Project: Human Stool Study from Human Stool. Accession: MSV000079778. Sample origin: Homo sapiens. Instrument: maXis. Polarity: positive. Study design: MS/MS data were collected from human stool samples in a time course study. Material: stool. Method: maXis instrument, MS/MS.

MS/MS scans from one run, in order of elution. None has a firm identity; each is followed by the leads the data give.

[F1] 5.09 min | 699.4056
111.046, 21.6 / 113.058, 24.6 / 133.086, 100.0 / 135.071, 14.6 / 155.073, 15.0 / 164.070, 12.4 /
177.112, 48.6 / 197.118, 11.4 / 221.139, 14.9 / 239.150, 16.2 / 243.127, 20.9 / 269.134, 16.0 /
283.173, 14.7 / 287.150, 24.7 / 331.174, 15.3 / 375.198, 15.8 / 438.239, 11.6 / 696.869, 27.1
Tentative formulas, best first: C42H53F2N4O3+ (90% of fragment height).

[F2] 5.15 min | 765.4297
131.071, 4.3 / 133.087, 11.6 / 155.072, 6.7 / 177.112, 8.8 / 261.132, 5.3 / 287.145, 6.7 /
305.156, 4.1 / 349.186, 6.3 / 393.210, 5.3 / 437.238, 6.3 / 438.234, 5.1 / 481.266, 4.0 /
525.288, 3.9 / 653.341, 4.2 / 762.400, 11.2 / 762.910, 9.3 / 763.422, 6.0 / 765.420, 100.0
Tentative composition C37H65O16+. A better scan would help confirm this. Confidence 0.72.
Possible structures for C37H64O16 [M+H]+ (probability): O=C(O)CCCCC(=O)OCCOCCOCCOCCOCCOCCOCCOCCOCCOCCOCCOCCOCc1ccccc1 10%; other 90%
Peak formulas, by exact mass: 765.420: precursor; 653.341: C30H53O15+; 525.288: C24H45O12+; 481.266: C22H41O11+; 437.238: C20H37O10+; 393.210: C18H33O9+; 349.186: C16H29O8+; 305.156: C21H21O2+; 287.145: C21H19O+; 261.132: C12H21O6+; 177.112: C8H17O4+; 133.087: C6H13O3+; 131.071: C6H11O3+

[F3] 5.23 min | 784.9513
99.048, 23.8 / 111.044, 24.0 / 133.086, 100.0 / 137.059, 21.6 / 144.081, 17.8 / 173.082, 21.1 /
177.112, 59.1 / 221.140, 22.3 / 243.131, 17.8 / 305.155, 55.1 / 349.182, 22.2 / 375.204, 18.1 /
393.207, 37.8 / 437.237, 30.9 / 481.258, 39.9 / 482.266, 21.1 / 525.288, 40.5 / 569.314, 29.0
Fragments with one fitting formula: 144.081 C10H10N+.

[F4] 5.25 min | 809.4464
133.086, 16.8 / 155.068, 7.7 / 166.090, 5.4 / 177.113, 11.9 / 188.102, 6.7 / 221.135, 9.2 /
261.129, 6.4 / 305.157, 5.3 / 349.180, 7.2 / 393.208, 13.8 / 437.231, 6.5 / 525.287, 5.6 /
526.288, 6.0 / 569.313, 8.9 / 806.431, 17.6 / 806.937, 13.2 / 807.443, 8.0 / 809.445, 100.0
Not annotated.

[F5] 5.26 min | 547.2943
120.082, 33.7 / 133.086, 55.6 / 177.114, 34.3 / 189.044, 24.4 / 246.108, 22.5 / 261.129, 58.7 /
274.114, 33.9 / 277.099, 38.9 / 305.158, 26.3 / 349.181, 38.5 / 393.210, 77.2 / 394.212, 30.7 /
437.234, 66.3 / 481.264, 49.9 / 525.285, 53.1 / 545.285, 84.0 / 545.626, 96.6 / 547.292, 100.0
Fragments with one fitting formula: 120.082 C8H10N+.

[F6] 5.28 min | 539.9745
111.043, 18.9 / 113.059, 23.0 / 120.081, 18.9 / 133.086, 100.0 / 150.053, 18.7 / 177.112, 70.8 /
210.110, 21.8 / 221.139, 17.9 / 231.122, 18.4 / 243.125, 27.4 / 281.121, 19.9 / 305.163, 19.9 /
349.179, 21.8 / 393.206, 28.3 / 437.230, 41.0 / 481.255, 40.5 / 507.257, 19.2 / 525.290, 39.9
Fragments with one fitting formula: 120.081 C8H10N+.

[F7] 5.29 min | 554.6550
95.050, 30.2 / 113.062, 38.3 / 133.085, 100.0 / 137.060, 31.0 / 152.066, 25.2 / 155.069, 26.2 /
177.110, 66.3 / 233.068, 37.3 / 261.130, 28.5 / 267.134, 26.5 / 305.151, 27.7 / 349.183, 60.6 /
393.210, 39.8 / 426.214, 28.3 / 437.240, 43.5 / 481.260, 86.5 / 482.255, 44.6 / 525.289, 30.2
Unassigned.

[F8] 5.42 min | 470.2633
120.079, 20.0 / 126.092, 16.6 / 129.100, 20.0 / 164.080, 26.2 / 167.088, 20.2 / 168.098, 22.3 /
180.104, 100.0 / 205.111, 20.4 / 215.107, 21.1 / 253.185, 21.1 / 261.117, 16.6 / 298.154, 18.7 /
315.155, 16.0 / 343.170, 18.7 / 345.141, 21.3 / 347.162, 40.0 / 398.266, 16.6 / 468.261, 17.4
Tentative composition C26H36N3O5+. A better scan would help confirm this.
